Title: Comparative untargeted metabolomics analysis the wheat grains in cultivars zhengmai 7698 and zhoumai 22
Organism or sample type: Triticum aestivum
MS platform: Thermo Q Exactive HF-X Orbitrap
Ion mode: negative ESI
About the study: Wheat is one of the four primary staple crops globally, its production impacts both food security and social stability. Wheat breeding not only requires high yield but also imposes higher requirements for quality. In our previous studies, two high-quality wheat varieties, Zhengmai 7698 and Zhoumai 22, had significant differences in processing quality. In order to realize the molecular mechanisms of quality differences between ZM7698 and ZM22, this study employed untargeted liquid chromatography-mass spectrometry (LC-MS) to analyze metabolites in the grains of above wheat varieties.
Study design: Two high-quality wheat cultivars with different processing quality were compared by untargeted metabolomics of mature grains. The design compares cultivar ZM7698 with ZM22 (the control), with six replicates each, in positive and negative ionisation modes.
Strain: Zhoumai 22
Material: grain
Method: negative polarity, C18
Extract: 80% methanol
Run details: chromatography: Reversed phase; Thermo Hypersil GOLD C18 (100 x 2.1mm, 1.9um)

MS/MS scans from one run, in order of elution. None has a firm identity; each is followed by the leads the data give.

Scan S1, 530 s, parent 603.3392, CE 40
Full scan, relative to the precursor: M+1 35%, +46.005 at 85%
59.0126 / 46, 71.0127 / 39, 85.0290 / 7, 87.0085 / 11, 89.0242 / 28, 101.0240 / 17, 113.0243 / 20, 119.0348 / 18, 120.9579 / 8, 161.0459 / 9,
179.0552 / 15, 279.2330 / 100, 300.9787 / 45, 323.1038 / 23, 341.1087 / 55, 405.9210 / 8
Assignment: Tentative composition C30H51O12-. Another ion of the same compound would help confirm this.

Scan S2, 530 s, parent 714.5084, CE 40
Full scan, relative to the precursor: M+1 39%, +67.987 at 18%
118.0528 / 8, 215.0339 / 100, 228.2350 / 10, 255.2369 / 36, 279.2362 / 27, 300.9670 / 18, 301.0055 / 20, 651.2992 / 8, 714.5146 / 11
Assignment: Likely the lipid PE 34:2 (C39H74NO8P, [M-H]-).

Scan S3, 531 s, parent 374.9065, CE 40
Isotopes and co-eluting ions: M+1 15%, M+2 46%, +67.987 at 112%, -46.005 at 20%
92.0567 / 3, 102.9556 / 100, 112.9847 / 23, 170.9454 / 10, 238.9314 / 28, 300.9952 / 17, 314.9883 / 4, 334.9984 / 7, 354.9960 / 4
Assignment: Likely salt cluster ion: C5H5O10ClNa5-. A better scan would help confirm this. Confidence 0.95.

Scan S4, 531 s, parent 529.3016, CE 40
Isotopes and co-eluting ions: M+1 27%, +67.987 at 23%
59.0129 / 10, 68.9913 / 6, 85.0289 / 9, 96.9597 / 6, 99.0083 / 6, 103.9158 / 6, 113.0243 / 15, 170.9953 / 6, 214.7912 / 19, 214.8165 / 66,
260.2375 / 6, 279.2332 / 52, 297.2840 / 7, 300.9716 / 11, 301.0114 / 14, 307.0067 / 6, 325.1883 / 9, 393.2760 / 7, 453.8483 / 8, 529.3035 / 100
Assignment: No confident formula. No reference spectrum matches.

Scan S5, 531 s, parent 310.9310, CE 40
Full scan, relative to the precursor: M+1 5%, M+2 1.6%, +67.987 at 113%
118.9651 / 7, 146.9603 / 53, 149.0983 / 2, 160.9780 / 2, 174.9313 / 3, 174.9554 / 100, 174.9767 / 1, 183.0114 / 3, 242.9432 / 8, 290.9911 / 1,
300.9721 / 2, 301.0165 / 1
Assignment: Reads as inorganic or metal-containing ion. Confidence 0.80.

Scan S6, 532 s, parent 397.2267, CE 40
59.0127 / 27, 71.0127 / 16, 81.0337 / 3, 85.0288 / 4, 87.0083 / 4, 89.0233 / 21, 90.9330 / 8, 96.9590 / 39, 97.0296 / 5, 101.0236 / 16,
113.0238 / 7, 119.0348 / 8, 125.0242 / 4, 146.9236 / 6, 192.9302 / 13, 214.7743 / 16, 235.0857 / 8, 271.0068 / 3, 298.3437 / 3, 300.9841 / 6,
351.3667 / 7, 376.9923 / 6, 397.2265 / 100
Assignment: Likely formula C18H38O7S ([M-H]-, ion C18H37O7S-). Confidence 0.70. The spectrum may be mixed.
Fragment ions: 397.2265 = C18H37O7S- (precursor); 125.0242 = C6H5O3-; 119.0348 = C4H7O4-; 113.0238 = C5H5O3-; 101.0236 = C4H5O3-; 97.0296 = C5H5O2-; 96.9590 = HO4S-; 89.0233 = C3H5O3-; 87.0083 = C3H3O3-; 85.0288 = C4H5O2-; 81.0337 = C5H5O-; 71.0127 = C3H3O2-; 59.0127 = C2H3O2-
Structure candidates for C18H38O7S [M-H]-, most likely first: 2-[2-(2-dodecoxyethoxy)ethoxy]ethyl hydrogen sulfate, CCCCCCCCCCCCOCCOCCOCCOS(=O)(=O)O: 0.47; something else: 0.53

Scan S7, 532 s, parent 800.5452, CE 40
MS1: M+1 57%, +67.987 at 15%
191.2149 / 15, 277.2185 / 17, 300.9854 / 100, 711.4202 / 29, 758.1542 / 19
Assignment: Tentative composition C43H79NO10P-.

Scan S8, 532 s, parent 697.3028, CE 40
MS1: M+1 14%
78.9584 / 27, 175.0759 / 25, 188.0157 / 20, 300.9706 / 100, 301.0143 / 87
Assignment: No confident formula. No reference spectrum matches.
